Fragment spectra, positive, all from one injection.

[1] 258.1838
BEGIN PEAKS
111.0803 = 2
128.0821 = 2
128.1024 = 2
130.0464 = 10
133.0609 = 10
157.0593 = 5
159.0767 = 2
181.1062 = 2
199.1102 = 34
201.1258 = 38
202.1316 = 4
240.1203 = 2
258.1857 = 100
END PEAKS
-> The ion is C17H24NO+. Class: Morphinans. This scan alone may not settle the call. Retention time: 2.5 min.
Annotated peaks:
111.0803 C7H11O+
199.1102 C14H15O+
201.1258 C14H17O+
258.1857 precursor

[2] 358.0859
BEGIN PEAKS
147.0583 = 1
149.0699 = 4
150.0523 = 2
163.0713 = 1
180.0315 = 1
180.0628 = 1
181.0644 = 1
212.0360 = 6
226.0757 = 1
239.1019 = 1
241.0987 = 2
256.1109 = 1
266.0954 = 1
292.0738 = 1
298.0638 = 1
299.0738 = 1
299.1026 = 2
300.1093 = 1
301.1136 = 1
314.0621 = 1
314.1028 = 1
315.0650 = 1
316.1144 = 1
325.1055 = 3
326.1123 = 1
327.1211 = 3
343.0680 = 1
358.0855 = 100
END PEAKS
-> Ion formula probably C17H16N3O4S+. This scan alone may not settle the call. Retention time: 2.5 min.
Annotated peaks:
149.0699 C8H9N2O+
180.0315 C5H10NO4S+
180.0628 C9H10NO3+
212.0360 C9H10NO3S+
292.0738 C13H14N3O3S+
298.0638 C15H12N3O2S+
299.1026 C16H15N2O4+
326.1123 C17H16N3O4+
358.0855 precursor
Candidates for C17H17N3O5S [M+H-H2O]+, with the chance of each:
COc1ccc2nc(S(=O)Cc3ncc(C(=O)O)c(OC)c3C)[nH]c2c1, p=30%
none of these, p=70%

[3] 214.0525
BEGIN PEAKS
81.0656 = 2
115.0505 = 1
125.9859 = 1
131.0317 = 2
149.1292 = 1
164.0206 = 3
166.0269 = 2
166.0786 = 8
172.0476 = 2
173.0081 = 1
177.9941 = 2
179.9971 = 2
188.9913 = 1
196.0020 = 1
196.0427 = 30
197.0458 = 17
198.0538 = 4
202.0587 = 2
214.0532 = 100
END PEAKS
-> C9H12NO3S+; most likely C9H11NO3S as [M+H]+. No structure assigned. This scan alone may not settle the call. Retention time: 2.6 min.
Annotated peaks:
196.0427 C9H10NO2S+
214.0532 precursor
Candidates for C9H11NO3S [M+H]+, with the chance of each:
COc1cc2c(cc1OC)S(=O)CN2 (in silico), p=17%
none of these, p=83%

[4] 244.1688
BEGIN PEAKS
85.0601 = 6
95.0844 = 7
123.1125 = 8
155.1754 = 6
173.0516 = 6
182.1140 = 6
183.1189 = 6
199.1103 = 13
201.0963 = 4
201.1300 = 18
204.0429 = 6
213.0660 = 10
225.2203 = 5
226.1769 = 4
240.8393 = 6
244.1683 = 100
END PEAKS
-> The ion is C16H22NO+. This scan alone may not settle the call. Retention time: 2.5 min.

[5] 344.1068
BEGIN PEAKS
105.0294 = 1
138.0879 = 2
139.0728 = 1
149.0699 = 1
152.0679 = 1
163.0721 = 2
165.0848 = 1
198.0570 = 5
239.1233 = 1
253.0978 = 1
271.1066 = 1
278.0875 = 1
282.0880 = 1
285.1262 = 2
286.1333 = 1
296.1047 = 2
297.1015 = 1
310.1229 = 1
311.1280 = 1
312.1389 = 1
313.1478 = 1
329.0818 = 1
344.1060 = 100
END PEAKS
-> Ion formula probably C17H18N3O3S+. Retention time: 2.6 min.

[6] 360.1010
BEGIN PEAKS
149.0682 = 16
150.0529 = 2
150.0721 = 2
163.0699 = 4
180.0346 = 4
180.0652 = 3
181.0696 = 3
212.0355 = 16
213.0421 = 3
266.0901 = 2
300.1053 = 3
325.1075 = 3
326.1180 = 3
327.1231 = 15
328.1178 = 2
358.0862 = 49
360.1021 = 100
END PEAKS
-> Tentatively Omeprazole sulfide 5-carboxylic acid, COc1ccc2nc(SCc3ncc(C(=O)O)c(OC)c3C)[nH]c2c1 (C17H17N3O4S, [M+H]+). Retention time: 2.5 min.

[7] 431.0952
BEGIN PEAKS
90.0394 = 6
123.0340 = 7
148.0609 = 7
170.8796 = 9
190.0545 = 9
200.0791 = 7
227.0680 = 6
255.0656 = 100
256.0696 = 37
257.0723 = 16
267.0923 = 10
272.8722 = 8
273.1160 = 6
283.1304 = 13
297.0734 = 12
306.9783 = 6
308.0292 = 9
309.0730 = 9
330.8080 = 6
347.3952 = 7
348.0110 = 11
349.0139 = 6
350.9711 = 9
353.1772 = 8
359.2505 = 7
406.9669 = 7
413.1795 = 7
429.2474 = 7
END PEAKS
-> C21H19O10+; most likely C21H18O10 as [M+H]+. No structure assigned. This scan alone may not settle the call. Retention time: 2.6 min.
Annotated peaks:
227.0680 C14H11O3+
255.0656 C15H11O4+
297.0734 C17H13O5+
309.0730 C18H13O5+
349.0139 C15H9O10+
Candidates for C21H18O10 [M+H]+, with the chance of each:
daidzein-7-o-glucuronide, O=C(O)C1OC(Oc2ccc3c(=O)c(-c4ccc(O)cc4)coc3c2)C(O)C(O)C1O, p=39%
Daidzein 4'-O-glucuronide, O=C(O)C1OC(Oc2ccc(-c3coc4cc(O)ccc4c3=O)cc2)C(O)C(O)C1O, p=5%
none of these, p=56%

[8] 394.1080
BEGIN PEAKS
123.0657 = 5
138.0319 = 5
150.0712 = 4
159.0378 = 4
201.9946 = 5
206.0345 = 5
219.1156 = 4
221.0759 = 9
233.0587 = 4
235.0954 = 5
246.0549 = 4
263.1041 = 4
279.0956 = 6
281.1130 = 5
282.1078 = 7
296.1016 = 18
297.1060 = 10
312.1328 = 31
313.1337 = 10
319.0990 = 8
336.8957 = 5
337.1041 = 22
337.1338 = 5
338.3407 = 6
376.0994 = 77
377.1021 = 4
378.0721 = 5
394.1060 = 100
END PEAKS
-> Ion formula probably C17H20N3O6S+. This ion alone may not settle the call. Retention time: 2.6 min.

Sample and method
Source: Homo sapiens
Acquired on: maXis
Study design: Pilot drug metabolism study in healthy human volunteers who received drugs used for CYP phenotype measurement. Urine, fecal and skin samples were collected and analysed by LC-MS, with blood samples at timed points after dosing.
This injection: clinical group: healthy; material: urine
Data set: DrugMetabolism
MassIVE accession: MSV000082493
